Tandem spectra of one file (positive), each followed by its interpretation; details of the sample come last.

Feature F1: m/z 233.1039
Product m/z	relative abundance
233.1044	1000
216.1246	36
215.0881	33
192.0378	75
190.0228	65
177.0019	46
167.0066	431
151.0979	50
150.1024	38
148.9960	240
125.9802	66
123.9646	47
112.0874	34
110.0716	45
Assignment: Unassigned. RT = 32 s

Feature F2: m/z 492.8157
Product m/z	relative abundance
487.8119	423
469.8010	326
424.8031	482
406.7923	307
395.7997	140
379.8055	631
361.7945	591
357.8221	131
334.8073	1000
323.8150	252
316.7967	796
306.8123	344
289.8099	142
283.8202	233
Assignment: Likely inorganic or metal-containing ion. RT = 43 s

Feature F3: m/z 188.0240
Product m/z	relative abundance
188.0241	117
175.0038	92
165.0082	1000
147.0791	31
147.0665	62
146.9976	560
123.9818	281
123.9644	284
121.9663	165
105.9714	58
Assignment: Likely iron adduct ion: FeC5H12N2O2+. RT = 35 s

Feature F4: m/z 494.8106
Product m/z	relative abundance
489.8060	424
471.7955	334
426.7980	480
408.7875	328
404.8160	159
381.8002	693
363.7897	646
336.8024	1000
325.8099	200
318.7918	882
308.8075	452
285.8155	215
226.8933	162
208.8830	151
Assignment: Likely inorganic or metal-containing ion. RT = 41 s

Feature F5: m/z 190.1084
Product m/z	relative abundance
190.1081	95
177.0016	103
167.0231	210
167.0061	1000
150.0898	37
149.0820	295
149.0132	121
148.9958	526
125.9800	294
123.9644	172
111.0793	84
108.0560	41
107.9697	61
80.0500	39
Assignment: Best ion formula, uncertain: C9H12N5+. The call may need more than this one scan. Much of the strong signal is not assigned to this ion. RT = 38 s

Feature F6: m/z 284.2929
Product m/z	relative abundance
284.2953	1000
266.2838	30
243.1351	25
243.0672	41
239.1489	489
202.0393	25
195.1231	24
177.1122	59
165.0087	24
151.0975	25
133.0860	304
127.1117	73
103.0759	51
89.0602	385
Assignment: Unassigned. RT = 33 s

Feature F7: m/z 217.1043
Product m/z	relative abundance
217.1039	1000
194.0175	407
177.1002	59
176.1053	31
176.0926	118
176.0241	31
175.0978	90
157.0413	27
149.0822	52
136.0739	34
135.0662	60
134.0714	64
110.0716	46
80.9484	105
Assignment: Unknown. RT = 38 s

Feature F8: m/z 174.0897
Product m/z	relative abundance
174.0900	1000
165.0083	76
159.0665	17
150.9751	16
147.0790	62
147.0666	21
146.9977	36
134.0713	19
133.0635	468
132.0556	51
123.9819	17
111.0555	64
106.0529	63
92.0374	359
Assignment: Losses from the precursor: HCN to 147.0790. RT = 35 s

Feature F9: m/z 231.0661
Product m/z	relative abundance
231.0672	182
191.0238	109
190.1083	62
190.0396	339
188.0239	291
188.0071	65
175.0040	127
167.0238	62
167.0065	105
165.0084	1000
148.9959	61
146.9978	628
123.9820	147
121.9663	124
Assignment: Likely iron adduct ion: FeC7H17N3O2+. RT = 42 s

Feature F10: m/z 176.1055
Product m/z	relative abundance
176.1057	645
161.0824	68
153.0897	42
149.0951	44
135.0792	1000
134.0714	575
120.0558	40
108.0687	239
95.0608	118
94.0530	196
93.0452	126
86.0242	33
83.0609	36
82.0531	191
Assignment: No annotation. RT = 3 s

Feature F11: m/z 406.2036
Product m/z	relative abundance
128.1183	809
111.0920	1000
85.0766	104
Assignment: Formula candidates: C25H29ClN3+ (score 0.25, explains 95%). RT = 36 s

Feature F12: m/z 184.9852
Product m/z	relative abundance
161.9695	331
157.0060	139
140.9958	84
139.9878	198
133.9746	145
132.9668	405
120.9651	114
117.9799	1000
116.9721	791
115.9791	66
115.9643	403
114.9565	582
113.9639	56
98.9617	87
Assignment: Likely inorganic or metal-containing ion. RT = 39 s

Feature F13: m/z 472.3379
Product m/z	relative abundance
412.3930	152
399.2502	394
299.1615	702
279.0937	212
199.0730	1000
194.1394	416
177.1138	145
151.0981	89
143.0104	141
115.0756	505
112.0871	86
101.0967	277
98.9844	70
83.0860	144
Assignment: No confident match or formula. RT = 32 s

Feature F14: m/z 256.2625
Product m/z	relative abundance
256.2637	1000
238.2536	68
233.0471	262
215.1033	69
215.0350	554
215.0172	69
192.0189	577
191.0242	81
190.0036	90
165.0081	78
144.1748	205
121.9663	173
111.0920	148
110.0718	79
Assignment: Losses from the precursor: H2O to 238.2536. RT = 32 s

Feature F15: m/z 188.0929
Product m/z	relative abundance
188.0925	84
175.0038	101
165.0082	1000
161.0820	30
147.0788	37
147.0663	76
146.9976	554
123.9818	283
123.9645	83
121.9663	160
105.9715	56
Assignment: Best ion formula, uncertain: C9H10N5+. The call may need more than this one scan. Much of the strong signal is not assigned to this ion. RT = 49 s

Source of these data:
Acquired on: Q Exactive
Preparation in this study: PPL solid-phase extracts of seawater, native spray infusion with iron addition, Q Exactive mass spectrometer.
Sample metadata: run type: pooled QC; method: native spray with iron addition, Q Exactive
Study: CCE 2017 Functional Metabolomics (Native Spray - Iron Addition)
Tags: DOM, Ocean, Siderophores
